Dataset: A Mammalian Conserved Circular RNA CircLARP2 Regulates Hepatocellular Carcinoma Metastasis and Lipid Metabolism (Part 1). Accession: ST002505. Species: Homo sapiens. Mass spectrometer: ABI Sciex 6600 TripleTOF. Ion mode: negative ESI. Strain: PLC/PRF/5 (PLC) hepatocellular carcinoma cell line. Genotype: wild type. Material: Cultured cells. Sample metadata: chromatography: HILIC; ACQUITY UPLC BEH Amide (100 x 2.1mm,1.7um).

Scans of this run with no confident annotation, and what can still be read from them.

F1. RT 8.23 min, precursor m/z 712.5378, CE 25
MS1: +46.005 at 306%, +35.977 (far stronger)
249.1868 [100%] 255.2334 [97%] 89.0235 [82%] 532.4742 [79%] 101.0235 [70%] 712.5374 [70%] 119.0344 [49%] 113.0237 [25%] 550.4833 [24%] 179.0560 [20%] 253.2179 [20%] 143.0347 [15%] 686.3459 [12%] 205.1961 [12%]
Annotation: Mass differences fit C6H10O5 to 550.4833, C6H12O6 to 532.4742. No formula scored well. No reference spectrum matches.

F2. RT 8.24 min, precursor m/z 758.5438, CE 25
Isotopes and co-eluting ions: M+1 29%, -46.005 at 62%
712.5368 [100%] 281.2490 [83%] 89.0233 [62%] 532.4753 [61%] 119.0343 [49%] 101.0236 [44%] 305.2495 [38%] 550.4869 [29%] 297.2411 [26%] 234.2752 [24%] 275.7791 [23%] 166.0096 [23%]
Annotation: Ion formula C41H76NO11-; adduct and structure open.

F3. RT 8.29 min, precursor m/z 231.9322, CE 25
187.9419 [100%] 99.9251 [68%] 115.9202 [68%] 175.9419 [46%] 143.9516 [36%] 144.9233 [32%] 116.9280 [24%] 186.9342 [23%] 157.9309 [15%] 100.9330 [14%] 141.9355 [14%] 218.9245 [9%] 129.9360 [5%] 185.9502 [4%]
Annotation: Reads as inorganic or metal-containing ion.

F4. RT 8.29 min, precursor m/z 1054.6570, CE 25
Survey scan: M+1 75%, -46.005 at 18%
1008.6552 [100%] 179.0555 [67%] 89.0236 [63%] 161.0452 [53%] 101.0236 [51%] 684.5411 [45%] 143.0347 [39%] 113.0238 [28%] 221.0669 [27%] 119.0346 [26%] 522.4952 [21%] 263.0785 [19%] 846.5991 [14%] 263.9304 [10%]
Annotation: Ion formula C52H96NO20-; adduct and structure open.

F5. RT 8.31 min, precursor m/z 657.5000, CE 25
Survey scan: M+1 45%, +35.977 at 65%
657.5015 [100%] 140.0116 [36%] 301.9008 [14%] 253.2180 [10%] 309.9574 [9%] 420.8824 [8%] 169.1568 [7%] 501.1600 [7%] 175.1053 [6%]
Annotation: Tentatively the lipid PE-Cer 34:2;O2 (C36H71N2O6P, [M-H]-).

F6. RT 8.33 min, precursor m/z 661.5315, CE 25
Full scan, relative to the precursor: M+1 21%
661.5320 [100%][C36H74N2O6P- precursor] 168.0430 [46%][C4H11NO4P-] 78.9582 [15%]
Annotation: Tentatively the lipid SM 31:0;O2 (C36H75N2O6P, [M-H]-).

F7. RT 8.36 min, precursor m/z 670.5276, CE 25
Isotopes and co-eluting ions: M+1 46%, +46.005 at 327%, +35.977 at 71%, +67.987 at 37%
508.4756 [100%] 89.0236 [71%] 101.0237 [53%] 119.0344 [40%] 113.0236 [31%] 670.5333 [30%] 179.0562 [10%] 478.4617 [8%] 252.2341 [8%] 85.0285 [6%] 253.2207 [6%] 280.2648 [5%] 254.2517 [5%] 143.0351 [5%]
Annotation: Likely formula C38H73NO8 ([M-H]-, ion C38H72NO8-).

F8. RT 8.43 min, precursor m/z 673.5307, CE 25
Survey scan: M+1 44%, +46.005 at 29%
673.5322 [100%][C37H74N2O6P- precursor] 168.0429 [46%][C4H11NO4P-] 78.9582 [16%]
Annotation: Likely formula C37H75N2O6P ([M-H]-, ion C37H74N2O6P-).

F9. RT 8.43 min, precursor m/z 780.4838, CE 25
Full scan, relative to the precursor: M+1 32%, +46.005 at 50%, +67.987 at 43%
780.4846 [100%][C40H72NNaO10P- precursor] 281.2496 [46%][C18H33O2-] 152.9956 [39%] 544.2682 [32%][C24H44NNaO9P-] 417.2428 [25%] 253.2195 [16%] 516.2397 [13%][C24H39NO9P-] 301.9534 [12%] 255.2351 [9%] 693.4462 [8%] 262.0101 [8%][C6H10NNaO7P-] 720.5616 [8%] 206.0752 [7%] 750.4625 [7%]
Annotation: Probably PS 34:2, C40H74NO10P, as [M+Na-2H]-. This ion alone may not settle the call.

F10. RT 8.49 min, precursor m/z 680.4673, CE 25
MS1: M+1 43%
303.2343 [100%][C20H31O2-] 394.2398 [20%] 680.4713 [18%][C38H67NO7P- precursor] 259.2430 [11%] 430.8560 [7%] 575.0169 [7%] 325.2783 [6%]
Annotation: Ion formula probably C38H67NO7P-.

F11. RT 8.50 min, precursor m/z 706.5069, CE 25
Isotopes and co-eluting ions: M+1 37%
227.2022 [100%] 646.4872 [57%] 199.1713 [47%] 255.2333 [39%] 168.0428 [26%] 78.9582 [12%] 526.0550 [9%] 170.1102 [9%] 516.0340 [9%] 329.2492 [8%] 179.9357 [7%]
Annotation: Tentative formulas, best first: C44H68NO6- (score 0.22, explains 68%). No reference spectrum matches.

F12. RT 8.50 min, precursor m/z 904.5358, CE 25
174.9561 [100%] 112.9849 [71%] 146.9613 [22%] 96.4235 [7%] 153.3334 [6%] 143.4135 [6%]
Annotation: Ion formula probably C47H80NNaO12P-. This ion alone may not settle the call. The spectrum may be mixed.

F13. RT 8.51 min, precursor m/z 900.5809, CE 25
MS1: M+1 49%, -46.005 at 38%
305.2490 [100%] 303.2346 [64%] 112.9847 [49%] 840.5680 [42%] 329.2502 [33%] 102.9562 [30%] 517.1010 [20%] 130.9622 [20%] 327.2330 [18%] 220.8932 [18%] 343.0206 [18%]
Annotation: Ion formula probably C51H83NO10P-.

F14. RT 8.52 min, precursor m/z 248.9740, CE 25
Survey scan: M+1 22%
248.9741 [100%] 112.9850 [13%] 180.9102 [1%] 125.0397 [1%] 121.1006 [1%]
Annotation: Reads as inorganic or metal-containing ion.

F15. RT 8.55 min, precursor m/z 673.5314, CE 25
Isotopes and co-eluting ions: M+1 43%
673.5319 [100%][C37H74N2O6P- precursor] 168.0429 [39%][C4H11NO4P-] 78.9582 [12%]
Annotation: Likely formula C37H75N2O6P ([M-H]-, ion C37H74N2O6P-).

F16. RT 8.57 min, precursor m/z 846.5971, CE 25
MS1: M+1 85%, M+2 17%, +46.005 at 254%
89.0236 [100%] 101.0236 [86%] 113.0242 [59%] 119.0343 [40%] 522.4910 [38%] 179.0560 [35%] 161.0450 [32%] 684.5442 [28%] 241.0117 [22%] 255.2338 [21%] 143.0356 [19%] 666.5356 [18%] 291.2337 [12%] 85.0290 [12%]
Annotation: Ion formula C45H84NO13-; adduct and structure open.

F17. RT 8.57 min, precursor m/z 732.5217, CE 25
255.2337 [100%][C16H31O2-] 645.4531 [65%][C35H66O8P- loss of C4H9NO] 391.2272 [60%][C19H36O6P-] 152.9955 [44%][C3H6O5P-] 253.2182 [41%][C16H29O2-] 409.2379 [23%][C19H38O7P-] 78.9583 [20%] 389.2112 [14%][C19H34O6P-] 673.5326 [13%] 255.2035 [5%] 391.2836 [4%] 96.9693 [3%]
Annotation: Ion formula probably C39H75NO9P-. The spectrum may be mixed.

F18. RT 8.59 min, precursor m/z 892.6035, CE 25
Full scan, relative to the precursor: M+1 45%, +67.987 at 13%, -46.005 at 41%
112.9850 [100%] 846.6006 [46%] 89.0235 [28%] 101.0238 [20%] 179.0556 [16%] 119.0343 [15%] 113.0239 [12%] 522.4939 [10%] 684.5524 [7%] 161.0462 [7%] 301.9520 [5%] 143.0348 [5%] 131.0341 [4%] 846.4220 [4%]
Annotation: Ion formula C46H86NO15-; adduct and structure open.

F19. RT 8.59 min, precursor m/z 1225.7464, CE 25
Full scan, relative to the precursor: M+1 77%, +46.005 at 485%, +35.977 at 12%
113.0238 [100%] 161.0452 [69%][C6H9O5-] 1225.7450 [55%][C60H109N2O23- precursor] 101.0237 [47%] 119.0344 [30%][C4H7O4-] 89.0236 [28%] 100.0397 [27%] 220.0827 [24%][C8H14NO6-] 143.0347 [21%][C6H7O4-] 179.0562 [21%][C6H11O6-] 221.0674 [13%][C8H13O7-] 1022.6666 [13%][C52H96NO18-] 95.0128 [13%] 85.0288 [11%][C4H5O2-]
Annotation: Ion formula C60H109N2O23-; adduct and structure open. Class: Sphingolipids.

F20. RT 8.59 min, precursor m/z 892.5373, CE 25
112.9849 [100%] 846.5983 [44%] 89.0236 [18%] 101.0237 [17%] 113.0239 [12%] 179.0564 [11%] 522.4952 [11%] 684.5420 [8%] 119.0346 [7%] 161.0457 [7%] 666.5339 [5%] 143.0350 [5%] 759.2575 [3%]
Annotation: Ion formula C46H80NNaO12P-; adduct and structure open. This ion alone may not settle the call. The spectrum may be mixed.

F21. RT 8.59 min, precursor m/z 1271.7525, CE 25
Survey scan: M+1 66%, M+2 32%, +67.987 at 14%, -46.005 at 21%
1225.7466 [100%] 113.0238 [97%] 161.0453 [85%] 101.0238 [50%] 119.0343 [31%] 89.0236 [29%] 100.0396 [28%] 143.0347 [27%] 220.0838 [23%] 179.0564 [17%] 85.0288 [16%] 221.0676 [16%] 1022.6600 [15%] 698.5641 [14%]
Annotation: Ion formula C61H111N2O25-; adduct and structure open.

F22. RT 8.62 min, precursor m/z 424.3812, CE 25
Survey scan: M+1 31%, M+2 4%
424.3814 [100%][C26H50NO3- precursor] 380.3919 [3%][C25H50NO- loss of CO2] 291.1896 [1%]
Annotation: Likely formula C26H51NO3 ([M-H]-, ion C26H50NO3-). This scan alone may not settle the call.
Structure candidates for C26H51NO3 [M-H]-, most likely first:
- Tetracosanoylglycine, CCCCCCCCCCCCCCCCCCCCCCCC(=O)NCC(=O)O, p=0.42
- not listed, p=0.58

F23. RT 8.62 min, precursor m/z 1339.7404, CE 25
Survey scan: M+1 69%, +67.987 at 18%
113.0239 [100%][C5H5O3-] 1225.7473 [99%] 1247.7321 [88%] 301.9040 [75%] 161.0453 [64%][C6H9O5-] 127.0962 [29%] 76.9021 [28%] 194.0448 [28%][C7H9NNaO4-] 271.1354 [26%][C17H19O3-] 115.1414 [26%]
Annotation: Ion formula probably C62H112N2NaO27-. This ion alone may not settle the call.

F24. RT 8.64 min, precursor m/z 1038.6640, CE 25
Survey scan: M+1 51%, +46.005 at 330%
161.0453 [100%][C6H9O5-] 1038.6624 [88%][C52H96NO19- precursor] 101.0237 [71%] 179.0560 [68%][C6H11O6-] 221.0669 [53%][C8H13O7-] 89.0236 [49%] 714.5563 [48%][C40H76NO9-] 143.0348 [35%][C6H7O4-] 534.4914 [32%] 113.0238 [25%][C5H5O3-] 119.0345 [24%][C4H7O4-] 552.5031 [18%] 271.2299 [15%] 263.0784 [15%][C10H15O8-]
Annotation: Tentatively Gb3Cer t18:0/16:1, CCCCCCCCCC=CCCCCC(=O)NC(COC1OC(CO)C(OC2OC(CO)C(OC3OC(CO)C(O)C(O)C3O)C(O)C2O)C(O)C1O)C(O)C(O)CCCCCCCCCCCCCC or a related isomer (C52H97NO19, [M-H]-).
Structure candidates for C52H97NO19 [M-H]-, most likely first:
- Gb3Cer t18:0/16:1, CCCCCCCCCC=CCCCCC(=O)NC(COC1OC(CO)C(OC2OC(CO)C(OC3OC(CO)C(O)C(O)C3O)C(O)C2O)C(O)C1O)C(O)C(O)CCCCCCCCCCCCCC, p=0.06
- iGb3Cer t18:0/16:1, CCCCCCCCCC=CCCCCC(=O)NC(COC1OC(CO)C(OC2OC(CO)C(O)C(OC3OC(CO)C(O)C(O)C3O)C2O)C(O)C1O)C(O)C(O)CCCCCCCCCCCCCC, p=0.03
- CCCCCCCCCCCCCC=CC(O)C(COC1OC(CO)C(OC2OC(CO)C(OC3OC(CO)C(O)C(O)C3O)C(O)C2O)C(O)C1O)NC(=O)C(O)CCCCCCCCCCCCCC (in silico), p=0.03
- not listed, p=0.88

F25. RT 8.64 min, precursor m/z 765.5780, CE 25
301.2185 [100%][C20H29O2-] 302.2220 [81%] 255.2339 [78%][C16H31O2-] 256.2372 [39%] 257.2283 [21%][C19H29-] 168.0428 [16%][C4H11NO4P-] 705.5538 [15%] 258.2320 [14%] 481.3154 [12%] 480.3118 [8%][C23H47NO7P-] 224.0695 [7%][C7H15NO5P-] 203.1814 [4%][C15H23-] 78.9584 [4%]
Annotation: Probably SM 34:0;O3, C39H81N2O7P, as [M+HCOO]-. This scan alone may not settle the call. The spectrum may be mixed.

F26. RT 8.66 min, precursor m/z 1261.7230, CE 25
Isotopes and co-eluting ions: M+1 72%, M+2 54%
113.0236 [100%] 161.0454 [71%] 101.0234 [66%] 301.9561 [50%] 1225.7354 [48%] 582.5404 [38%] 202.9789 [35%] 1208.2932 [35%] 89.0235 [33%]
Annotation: Ion formula probably C60H110ClN2O23-. This ion alone may not settle the call.

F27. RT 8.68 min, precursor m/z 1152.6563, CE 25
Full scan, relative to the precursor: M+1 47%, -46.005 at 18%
112.9851 [100%][C2F3O2-] 1038.6696 [57%] 1060.6479 [46%] 251.8477 [23%]
Annotation: Ion formula probably C54H97F3NO21-. This ion alone may not settle the call.

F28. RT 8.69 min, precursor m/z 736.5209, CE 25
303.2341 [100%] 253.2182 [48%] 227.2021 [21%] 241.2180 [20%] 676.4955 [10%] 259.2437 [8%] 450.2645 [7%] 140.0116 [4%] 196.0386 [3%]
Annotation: Tentative formulas, best first: C45H70NO7- (score 0.20, explains 95%). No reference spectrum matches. The spectrum may be mixed.

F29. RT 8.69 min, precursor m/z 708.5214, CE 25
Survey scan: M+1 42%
255.2339 [100%][C16H31O2-] 648.5005 [60%][C35H71NO7P- loss of C2H4O2] 227.2022 [34%][C14H27O2-] 199.1706 [9%][C12H23O2-] 410.2708 [8%]
Annotation: Tentatively the lipid PC O-28:0 (C36H74NO7P, [M+HCOO]-).
